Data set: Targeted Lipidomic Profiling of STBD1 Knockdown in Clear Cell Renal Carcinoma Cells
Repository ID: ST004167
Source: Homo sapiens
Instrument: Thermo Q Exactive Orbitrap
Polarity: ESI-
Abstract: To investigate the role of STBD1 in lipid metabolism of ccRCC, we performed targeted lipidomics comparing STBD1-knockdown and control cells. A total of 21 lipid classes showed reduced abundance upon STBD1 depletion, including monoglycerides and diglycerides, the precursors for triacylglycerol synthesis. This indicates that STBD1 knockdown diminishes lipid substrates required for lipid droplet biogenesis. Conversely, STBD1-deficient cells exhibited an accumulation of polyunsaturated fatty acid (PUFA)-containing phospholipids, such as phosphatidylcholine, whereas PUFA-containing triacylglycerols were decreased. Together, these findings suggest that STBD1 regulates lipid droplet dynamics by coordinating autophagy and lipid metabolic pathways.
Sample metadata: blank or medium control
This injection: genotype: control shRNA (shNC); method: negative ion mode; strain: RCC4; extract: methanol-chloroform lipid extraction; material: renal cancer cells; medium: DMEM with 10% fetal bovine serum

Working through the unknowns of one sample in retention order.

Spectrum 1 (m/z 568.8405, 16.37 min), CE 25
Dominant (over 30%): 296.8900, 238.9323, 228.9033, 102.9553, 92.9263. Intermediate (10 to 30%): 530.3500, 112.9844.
Reads as inorganic or metal-containing ion.

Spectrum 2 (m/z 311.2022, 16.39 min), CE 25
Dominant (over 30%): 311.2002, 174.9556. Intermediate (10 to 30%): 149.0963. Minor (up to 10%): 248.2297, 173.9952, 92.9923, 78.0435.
Best ion formula, uncertain: C21H27O2-.

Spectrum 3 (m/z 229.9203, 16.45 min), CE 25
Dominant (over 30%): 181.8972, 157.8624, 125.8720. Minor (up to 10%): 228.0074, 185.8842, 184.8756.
Reads as inorganic or metal-containing ion.

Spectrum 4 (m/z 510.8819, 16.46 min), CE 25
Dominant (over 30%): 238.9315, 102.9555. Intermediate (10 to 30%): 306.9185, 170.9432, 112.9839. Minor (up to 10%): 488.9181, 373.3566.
Reads as inorganic or metal-containing ion.

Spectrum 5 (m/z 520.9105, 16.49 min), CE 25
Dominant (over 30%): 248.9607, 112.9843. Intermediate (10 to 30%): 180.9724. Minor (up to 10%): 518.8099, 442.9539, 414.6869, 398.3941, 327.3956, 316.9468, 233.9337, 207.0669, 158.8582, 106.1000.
Reads as inorganic or metal-containing ion.

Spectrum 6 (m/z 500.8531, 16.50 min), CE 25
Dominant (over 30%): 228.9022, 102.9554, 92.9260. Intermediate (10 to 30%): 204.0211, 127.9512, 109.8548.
Reads as inorganic or metal-containing ion.

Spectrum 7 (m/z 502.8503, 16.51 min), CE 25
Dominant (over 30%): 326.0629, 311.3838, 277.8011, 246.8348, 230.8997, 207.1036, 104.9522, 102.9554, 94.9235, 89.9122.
Reads as inorganic or metal-containing ion.

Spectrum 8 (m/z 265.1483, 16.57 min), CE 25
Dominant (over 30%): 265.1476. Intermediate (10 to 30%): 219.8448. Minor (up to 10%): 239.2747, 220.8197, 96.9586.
Reads as inorganic or metal-containing ion. This scan alone may not settle the call.

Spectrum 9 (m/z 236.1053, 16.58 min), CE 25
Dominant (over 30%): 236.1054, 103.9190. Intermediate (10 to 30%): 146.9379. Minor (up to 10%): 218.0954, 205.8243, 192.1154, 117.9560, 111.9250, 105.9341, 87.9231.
Reads as inorganic or metal-containing ion. The spectrum may be mixed.

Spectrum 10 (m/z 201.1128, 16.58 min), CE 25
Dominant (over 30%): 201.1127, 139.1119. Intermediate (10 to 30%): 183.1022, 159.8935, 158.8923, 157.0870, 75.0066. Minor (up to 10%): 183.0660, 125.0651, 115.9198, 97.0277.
Best ion formula, uncertain: C10H17O4-. This scan alone may not settle the call.

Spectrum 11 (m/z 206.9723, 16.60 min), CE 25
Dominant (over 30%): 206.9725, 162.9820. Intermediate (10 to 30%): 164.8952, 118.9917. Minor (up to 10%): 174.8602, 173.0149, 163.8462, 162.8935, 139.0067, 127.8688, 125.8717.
Reads as inorganic or metal-containing ion.

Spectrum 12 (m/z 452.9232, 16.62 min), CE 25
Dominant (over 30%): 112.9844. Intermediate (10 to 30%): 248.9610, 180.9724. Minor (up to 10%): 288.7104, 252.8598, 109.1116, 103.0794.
Reads as inorganic or metal-containing ion.

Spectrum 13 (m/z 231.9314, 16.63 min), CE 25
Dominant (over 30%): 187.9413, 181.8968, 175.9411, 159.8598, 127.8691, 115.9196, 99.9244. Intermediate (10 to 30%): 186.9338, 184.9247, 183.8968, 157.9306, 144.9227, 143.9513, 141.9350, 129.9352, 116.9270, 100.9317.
Reads as inorganic or metal-containing ion.

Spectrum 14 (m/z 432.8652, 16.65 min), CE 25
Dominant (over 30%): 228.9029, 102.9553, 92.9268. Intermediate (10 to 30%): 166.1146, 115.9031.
Reads as inorganic or metal-containing ion.

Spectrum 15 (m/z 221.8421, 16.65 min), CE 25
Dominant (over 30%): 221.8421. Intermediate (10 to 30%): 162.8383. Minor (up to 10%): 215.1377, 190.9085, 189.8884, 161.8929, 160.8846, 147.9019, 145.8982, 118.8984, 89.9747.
Reads as inorganic or metal-containing ion.

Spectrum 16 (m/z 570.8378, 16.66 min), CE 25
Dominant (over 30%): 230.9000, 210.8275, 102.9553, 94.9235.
Reads as inorganic or metal-containing ion.
